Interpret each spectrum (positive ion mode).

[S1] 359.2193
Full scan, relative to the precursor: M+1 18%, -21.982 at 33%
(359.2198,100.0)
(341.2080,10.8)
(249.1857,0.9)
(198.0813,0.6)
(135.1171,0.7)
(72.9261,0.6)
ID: Best ion formula, uncertain: C20H32NaO4+. It comes off at 804 s. Collision energy 32.
Peak formulas, by exact mass: 359.2198 C20H32NaO4+ precursor; 341.2080 C20H30NaO3+ (loss of H2O); 249.1857 C16H25O2+ (loss of C4H7NaO2); 135.1171 C10H15+

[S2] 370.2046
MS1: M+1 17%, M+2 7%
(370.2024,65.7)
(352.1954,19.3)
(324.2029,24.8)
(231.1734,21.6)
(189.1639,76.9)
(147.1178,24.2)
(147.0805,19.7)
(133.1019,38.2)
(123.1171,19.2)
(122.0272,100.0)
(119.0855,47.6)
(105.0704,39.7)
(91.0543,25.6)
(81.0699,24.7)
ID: Neutral losses: H2O to 352.1954. Candidate ion formulas, none certain: C19H32NO4S+ 0.84. Top candidate: [M+H]+ of C19H31NO4S. Assuming C19H32NO4S+: assigned ions: 352.1954 C19H30NO3S+, 189.1639 C14H21+, 147.1178 C11H15+, 147.0805 C10H11O+, 133.1019 C10H13+, 123.1171 C9H15+, 122.0272 C3H8NO2S+, 119.0855 C9H11+, 105.0704 C8H9+, 91.0543 C7H7+, 81.0699 C6H9+. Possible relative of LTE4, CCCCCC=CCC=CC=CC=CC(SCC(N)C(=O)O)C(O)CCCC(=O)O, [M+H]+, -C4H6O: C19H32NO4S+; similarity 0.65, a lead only. It comes off at 808 s. Collision energy 32.

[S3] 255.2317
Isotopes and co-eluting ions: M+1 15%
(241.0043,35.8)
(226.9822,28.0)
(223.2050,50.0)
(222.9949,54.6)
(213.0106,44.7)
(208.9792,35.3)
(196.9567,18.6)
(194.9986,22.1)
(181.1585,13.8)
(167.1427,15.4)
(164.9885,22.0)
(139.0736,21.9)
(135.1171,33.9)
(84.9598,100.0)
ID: Ion formula C16H31O2+; adduct and structure open. A better scan would help confirm this. Much of the strong signal is not assigned to this ion. It comes off at 805 s. Collision energy 32.

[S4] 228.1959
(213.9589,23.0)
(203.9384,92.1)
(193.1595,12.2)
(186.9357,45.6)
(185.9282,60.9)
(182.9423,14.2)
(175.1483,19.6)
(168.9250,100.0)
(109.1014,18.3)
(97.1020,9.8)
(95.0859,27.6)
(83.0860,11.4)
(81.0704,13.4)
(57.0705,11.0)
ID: Ion formula C13H26NO2+; adduct and structure open. A better scan would help confirm this. Much of the strong signal is not assigned to this ion. The spectrum may be mixed. It comes off at 804 s. Collision energy 32.

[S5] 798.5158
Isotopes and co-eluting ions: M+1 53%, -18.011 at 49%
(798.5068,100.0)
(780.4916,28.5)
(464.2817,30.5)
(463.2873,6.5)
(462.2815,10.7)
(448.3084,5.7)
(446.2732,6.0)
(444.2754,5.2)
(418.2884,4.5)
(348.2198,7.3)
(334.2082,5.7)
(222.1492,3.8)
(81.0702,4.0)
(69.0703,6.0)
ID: Small ions: 81.0702 C6H9+, 69.0703 C5H9+. It comes off at 806 s. Collision energy 32.

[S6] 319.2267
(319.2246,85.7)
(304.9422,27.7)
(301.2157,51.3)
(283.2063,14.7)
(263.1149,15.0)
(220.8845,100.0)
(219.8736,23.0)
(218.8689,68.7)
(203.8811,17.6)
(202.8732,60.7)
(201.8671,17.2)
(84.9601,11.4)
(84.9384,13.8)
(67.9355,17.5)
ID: Neutral losses: H2O to 301.2157. The spectrum may be mixed. It comes off at 808 s. Collision energy 32.

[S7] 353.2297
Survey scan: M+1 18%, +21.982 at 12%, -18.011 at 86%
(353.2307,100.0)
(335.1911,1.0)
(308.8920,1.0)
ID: Best ion formula, uncertain: C18H34NaO5+. A better scan would help confirm this. It comes off at 806 s. Collision energy 32.

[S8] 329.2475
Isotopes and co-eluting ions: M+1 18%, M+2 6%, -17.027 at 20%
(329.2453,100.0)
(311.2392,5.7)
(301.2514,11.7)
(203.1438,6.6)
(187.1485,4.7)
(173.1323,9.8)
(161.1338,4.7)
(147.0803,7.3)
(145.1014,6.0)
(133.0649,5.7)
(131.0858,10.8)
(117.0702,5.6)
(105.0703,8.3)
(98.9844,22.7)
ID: Small ions: 173.1323 C13H17+, 145.1014 C11H13+, 131.0858 C10H11+, 117.0702 C9H9+, 105.0703 C8H9+. It comes off at 807 s. Collision energy 32.

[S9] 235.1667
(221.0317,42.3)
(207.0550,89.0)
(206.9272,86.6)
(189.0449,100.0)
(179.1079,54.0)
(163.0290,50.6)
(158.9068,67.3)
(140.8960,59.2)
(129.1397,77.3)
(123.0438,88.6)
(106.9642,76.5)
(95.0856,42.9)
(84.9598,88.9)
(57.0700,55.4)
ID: Small ions: 95.0856 C7H11+, 57.0700 C4H9+. The spectrum may be mixed. It comes off at 806 s. Collision energy 32.

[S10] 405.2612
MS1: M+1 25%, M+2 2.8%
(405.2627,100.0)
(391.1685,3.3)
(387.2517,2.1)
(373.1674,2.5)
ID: Best ion formula, uncertain: C22H38NaO5+. It comes off at 807 s. Collision energy 32.

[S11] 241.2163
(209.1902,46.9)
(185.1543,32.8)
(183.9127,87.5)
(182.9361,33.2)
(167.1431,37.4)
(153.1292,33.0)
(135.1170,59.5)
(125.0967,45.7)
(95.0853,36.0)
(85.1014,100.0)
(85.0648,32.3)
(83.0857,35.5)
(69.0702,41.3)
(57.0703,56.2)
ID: Likely formula C15H28O2 ([M+H]+, ion C15H29O2+). The spectrum may be mixed. It comes off at 804 s. Collision energy 32.
Peak formulas, by exact mass: 209.1902 C14H25O+ (loss of CH4O); 185.1543 C11H21O2+ (loss of C4H8); 167.1431 C11H19O+ (loss of C4H10O); 125.0967 C8H13O+ (loss of C7H16O); 95.0853 C7H11+ (loss of C8H18O2); 85.1014 C6H13+ (loss of C9H16O2); 85.0648 C5H9O+ (loss of C10H20O); 83.0857 C6H11+ (loss of C9H18O2); 69.0702 C5H9+ (loss of C10H20O2); 57.0703 C4H9+ (loss of C11H20O2)

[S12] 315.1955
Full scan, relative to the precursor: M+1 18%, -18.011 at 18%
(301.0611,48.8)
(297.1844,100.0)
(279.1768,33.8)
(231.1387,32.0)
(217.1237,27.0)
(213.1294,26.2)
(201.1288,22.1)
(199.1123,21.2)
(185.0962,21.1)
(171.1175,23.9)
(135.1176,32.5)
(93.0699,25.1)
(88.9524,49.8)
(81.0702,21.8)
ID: Neutral losses: H2O to 297.1844. Small ions: 171.1175 C13H15+, 93.0699 C7H9+, 81.0702 C6H9+. It comes off at 804 s. Collision energy 32.

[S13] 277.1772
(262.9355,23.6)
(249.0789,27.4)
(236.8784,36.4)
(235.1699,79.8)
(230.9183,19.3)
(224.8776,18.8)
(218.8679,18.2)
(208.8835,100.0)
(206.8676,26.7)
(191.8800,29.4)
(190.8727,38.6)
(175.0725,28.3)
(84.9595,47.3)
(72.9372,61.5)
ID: Unassigned. The spectrum may be mixed. It comes off at 807 s. Collision energy 32.

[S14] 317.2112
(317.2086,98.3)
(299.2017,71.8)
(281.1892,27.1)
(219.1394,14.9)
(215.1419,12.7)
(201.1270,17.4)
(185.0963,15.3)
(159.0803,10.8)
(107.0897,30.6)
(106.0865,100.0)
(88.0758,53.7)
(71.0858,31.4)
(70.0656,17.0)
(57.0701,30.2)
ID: Neutral losses: H2O to 299.2017. Small ions: 106.0865 C4H12NO2+, 88.0758 C4H10NO+, 71.0858 C5H11+, 70.0656 C4H8N+, 57.0701 C4H9+. The spectrum may be mixed. It comes off at 804 s. Collision energy 32.

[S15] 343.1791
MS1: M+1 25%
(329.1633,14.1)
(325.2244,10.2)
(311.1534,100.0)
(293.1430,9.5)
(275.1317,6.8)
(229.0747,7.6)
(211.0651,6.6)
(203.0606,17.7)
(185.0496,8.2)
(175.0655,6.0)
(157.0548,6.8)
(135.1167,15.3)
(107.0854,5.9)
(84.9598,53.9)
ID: Neutral losses: CH4O to 311.1534. Small ions: 135.1167 C10H15+, 107.0854 C8H11+. It comes off at 805 s. Collision energy 32.

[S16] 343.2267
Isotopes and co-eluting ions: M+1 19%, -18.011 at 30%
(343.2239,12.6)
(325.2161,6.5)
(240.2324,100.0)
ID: Ion formula C22H31O3+; adduct and structure open. A better scan would help confirm this. Much of the strong signal is not assigned to this ion. It comes off at 809 s. Collision energy 32.

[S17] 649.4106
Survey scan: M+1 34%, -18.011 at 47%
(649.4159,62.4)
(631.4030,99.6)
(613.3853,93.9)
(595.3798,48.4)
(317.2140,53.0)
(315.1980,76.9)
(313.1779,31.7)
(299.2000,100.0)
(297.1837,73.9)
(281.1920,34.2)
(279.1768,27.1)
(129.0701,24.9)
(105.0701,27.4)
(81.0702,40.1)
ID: Neutral losses: 3 H2O to 595.3798. Small ions: 129.0701 C10H9+, 105.0701 C8H9+, 81.0702 C6H9+. It comes off at 809 s. Collision energy 32.

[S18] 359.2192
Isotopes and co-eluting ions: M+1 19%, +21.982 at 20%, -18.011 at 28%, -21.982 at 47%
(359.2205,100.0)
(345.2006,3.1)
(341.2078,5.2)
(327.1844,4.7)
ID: Best ion formula, uncertain: C20H32NaO4+. A better scan would help confirm this. It comes off at 808 s. Collision energy 32.

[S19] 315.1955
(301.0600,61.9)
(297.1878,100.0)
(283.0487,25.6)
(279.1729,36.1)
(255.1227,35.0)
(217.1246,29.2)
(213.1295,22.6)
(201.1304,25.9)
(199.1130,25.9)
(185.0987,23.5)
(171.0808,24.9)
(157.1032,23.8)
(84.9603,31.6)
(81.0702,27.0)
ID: Best ion formula, uncertain: C20H27O3+. The spectrum may be mixed. It comes off at 809 s. Collision energy 32.

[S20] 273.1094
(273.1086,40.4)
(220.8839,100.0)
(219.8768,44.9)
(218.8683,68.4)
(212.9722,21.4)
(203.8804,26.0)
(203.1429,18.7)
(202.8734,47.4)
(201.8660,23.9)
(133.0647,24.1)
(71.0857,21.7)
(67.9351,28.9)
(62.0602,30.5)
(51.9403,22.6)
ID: Small ions: 71.0857 C5H11+, 62.0602 C2H8NO+. The spectrum may be mixed. It comes off at 806 s. Collision energy 32.

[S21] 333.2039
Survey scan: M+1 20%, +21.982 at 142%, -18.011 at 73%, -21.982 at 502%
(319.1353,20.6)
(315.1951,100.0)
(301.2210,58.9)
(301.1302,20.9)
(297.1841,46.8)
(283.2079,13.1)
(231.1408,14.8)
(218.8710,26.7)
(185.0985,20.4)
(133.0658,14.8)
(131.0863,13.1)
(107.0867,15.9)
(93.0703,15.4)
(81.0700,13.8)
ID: Neutral losses: 2 H2O to 297.1841. Small ions: 93.0703 C7H9+, 81.0700 C6H9+. It comes off at 806 s. Collision energy 32.

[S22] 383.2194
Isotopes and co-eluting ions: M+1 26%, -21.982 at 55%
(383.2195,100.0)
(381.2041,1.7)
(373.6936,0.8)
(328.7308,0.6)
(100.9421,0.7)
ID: Best ion formula, uncertain: C22H32NaO4+. It comes off at 806 s. Collision energy 32.

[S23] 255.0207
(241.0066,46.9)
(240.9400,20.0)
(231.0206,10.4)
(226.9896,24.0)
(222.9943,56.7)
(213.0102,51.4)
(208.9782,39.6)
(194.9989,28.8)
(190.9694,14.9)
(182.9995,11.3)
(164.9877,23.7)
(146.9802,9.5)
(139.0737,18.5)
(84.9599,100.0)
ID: Likely calcium adduct ion: CaC6H15O6S+. The spectrum may be mixed. It comes off at 809 s. Collision energy 32.

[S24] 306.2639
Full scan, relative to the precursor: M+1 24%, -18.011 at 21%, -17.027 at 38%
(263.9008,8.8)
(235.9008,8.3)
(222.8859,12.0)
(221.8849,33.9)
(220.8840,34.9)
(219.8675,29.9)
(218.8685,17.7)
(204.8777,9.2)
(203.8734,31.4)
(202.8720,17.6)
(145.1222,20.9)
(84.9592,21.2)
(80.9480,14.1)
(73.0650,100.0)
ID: Small ions: 145.1222 C8H17O2+, 73.0650 C4H9O+. It comes off at 805 s. Collision energy 32.

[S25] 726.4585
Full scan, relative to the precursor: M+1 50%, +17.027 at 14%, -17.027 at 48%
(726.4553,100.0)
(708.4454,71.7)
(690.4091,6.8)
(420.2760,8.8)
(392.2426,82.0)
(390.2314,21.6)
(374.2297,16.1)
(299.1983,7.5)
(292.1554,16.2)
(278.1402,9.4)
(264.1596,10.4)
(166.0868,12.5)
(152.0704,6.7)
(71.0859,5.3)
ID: Best ion formula, uncertain: C42H64NO9+. A better scan would help confirm this. It comes off at 806 s. Collision energy 32.
Peak formulas, by exact mass: 726.4553 C42H64NO9+ precursor; 708.4454 C42H62NO8+ (loss of H2O); 420.2760 C24H38NO5+; 392.2426 C22H34NO5+; 292.1554 C16H22NO4+; 264.1596 C15H22NO3+; 166.0868 C9H12NO2+; 152.0704 C8H10NO2+; 71.0859 C5H11+

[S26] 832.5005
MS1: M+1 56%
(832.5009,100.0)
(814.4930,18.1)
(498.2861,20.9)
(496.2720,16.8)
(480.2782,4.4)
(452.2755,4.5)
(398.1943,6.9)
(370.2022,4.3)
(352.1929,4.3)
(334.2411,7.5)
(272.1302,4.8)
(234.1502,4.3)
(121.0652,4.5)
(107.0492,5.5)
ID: Small ions: 121.0652 C8H9O+, 107.0492 C7H7O+. It comes off at 808 s. Collision energy 32.

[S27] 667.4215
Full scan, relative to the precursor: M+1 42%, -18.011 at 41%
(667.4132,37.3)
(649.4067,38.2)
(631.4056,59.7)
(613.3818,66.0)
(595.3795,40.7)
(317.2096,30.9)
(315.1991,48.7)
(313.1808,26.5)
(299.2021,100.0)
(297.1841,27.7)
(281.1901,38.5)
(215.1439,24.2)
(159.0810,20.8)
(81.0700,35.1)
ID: Best ion formula, uncertain: C40H59O8+. It comes off at 805 s. Collision energy 32.

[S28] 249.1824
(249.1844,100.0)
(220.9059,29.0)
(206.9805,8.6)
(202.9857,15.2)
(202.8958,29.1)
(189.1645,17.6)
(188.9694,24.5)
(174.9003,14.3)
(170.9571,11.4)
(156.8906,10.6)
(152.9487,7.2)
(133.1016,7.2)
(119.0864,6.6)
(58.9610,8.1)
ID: Likely inorganic or metal-containing ion. The spectrum may be mixed. It comes off at 808 s. Collision energy 32.

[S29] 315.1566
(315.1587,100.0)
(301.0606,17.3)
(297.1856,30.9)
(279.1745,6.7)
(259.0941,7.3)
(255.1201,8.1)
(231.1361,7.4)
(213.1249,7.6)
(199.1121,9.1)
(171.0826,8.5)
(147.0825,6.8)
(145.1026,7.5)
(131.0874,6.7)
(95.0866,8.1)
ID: Best ion formula, uncertain: C17H24NaO4+. The spectrum may be mixed. It comes off at 809 s. Collision energy 32.

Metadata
Organism: Homo sapiens
Instrument: Thermo Q Exactive HF-X Orbitrap
Study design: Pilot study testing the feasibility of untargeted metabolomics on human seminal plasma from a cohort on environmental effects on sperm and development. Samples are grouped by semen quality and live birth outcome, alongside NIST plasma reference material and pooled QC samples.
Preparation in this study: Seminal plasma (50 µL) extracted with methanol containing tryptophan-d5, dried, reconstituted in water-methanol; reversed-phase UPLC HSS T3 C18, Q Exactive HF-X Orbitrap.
Birth outcome: Live birth
Material: seminal plasma
Clinical group: low semen quality
Run details: seminal quality: LSQ
Study: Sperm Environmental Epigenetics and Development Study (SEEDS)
